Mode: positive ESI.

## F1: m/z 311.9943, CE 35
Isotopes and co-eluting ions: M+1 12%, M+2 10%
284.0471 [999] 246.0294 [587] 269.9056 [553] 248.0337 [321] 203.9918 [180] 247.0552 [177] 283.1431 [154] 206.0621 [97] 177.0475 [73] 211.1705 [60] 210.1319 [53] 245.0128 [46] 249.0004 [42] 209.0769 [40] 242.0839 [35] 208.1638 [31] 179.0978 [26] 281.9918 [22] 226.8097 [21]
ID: Likely inorganic or metal-containing ion. This scan alone may not settle the call. RT = 2.3 min

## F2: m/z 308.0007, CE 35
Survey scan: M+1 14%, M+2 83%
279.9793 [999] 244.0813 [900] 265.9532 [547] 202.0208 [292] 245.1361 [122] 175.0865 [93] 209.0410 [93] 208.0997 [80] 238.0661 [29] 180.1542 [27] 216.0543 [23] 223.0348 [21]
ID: Likely inorganic or metal-containing ion. This scan alone may not settle the call. RT = 2.3 min

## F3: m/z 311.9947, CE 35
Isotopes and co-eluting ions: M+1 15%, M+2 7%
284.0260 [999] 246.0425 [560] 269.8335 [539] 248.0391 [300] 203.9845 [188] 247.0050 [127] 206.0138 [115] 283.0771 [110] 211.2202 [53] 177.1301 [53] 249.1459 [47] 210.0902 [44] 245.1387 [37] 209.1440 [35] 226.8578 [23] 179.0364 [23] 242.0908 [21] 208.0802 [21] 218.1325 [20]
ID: Likely inorganic or metal-containing ion. This scan alone may not settle the call. RT = 2.3 min

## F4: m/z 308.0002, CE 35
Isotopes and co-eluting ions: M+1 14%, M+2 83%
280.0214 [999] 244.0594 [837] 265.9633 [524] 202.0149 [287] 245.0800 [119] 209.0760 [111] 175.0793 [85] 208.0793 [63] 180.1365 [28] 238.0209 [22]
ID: Likely inorganic or metal-containing ion. This scan alone may not settle the call. RT = 2.3 min

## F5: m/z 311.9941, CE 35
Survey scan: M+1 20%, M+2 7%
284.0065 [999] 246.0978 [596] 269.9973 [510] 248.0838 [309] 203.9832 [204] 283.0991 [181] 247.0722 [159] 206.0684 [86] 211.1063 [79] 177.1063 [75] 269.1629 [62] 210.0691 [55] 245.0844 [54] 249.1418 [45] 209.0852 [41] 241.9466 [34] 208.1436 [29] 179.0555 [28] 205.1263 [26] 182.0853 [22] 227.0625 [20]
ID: Likely inorganic or metal-containing ion. This scan alone may not settle the call. RT = 2.4 min

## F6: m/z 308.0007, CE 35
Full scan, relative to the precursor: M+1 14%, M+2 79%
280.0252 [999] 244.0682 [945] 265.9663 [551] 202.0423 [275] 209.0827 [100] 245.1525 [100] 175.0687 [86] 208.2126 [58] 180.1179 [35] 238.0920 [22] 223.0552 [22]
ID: Likely inorganic or metal-containing ion. This scan alone may not settle the call. RT = 2.4 min

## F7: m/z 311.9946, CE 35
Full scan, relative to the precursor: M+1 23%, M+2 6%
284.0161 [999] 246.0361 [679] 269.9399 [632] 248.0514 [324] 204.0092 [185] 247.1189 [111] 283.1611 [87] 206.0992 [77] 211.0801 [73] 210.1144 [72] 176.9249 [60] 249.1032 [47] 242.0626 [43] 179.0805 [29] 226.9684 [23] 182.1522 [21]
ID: Likely inorganic or metal-containing ion. This scan alone may not settle the call. RT = 2.4 min

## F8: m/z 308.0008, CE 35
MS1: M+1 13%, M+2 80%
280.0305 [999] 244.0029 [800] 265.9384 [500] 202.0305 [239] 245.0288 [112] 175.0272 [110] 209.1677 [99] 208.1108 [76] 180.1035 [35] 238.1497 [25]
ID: Likely inorganic or metal-containing ion. This scan alone may not settle the call. RT = 2.4 min

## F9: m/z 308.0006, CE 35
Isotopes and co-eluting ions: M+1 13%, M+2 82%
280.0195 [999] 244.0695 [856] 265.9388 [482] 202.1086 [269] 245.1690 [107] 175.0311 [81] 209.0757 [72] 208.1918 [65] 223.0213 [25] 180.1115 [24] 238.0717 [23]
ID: Likely inorganic or metal-containing ion. This scan alone may not settle the call. RT = 2.4 min

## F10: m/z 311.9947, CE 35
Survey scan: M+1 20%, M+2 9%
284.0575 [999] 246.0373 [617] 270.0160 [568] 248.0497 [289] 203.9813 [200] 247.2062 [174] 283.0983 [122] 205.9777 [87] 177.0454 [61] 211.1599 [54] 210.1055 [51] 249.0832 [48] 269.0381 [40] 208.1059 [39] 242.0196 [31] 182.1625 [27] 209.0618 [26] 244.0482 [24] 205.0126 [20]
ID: Likely inorganic or metal-containing ion. This scan alone may not settle the call. RT = 2.4 min

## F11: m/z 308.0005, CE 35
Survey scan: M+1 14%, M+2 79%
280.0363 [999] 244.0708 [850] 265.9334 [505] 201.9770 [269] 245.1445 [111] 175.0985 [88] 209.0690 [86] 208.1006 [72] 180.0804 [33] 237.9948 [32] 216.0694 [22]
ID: Likely inorganic or metal-containing ion. This scan alone may not settle the call. RT = 2.5 min

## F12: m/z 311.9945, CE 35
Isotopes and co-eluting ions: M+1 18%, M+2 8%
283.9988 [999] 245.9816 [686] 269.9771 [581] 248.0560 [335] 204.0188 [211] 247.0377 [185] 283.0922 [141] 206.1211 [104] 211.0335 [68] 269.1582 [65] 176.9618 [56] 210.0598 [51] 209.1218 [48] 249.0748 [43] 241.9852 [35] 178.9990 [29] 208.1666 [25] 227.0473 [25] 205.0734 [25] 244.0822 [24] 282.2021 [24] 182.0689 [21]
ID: Likely inorganic or metal-containing ion. This scan alone may not settle the call. RT = 2.5 min

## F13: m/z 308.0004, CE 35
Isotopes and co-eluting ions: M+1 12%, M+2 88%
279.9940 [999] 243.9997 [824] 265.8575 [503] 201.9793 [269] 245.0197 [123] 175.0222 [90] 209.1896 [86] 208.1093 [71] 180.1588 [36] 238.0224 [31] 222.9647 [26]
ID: Likely inorganic or metal-containing ion. This scan alone may not settle the call. RT = 2.5 min

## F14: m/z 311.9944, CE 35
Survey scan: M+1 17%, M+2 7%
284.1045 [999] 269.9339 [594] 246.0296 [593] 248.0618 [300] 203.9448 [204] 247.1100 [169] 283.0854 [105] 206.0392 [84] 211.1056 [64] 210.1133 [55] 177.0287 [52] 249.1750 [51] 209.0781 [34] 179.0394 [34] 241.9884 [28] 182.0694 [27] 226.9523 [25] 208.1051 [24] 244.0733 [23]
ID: Likely inorganic or metal-containing ion. This scan alone may not settle the call. RT = 2.5 min

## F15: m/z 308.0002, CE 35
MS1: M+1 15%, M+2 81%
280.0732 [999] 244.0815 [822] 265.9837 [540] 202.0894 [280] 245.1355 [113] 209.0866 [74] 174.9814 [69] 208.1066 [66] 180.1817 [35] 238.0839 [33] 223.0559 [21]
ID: Likely inorganic or metal-containing ion. This scan alone may not settle the call. RT = 2.5 min

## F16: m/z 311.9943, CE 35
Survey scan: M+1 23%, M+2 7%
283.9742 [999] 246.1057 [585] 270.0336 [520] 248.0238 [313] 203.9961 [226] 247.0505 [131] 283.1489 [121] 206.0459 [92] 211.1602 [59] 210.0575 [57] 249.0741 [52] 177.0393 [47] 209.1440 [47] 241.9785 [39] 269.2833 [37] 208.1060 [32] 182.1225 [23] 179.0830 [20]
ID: Likely inorganic or metal-containing ion. This scan alone may not settle the call. RT = 2.5 min

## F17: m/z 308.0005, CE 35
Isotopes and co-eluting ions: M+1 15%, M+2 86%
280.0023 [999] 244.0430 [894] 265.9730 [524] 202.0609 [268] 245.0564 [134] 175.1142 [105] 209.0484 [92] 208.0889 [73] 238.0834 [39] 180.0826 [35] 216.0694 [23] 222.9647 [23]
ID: Likely metal adduct ion. RT = 2.6 min

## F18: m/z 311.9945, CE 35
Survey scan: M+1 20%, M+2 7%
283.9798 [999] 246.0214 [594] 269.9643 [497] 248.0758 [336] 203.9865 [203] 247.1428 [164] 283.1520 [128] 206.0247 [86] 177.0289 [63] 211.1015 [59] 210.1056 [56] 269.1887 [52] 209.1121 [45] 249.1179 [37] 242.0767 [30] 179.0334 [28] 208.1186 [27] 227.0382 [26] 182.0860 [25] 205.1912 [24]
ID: Likely inorganic or metal-containing ion. This scan alone may not settle the call. RT = 2.6 min

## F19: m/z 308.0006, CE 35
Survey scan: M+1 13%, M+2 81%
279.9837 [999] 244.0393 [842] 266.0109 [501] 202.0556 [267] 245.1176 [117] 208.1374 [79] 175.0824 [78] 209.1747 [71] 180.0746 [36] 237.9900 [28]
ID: Likely inorganic or metal-containing ion. This scan alone may not settle the call. RT = 2.6 min

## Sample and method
Species named by the depositors: Brassica oleracea var. capitata
Mass spectrometer: LTQ-FT (Thermo Fisher Scientific)
Run details: tissue: leaf; cultivar: Hatukoi; organism: Brassica oleracea var. capitata
Title: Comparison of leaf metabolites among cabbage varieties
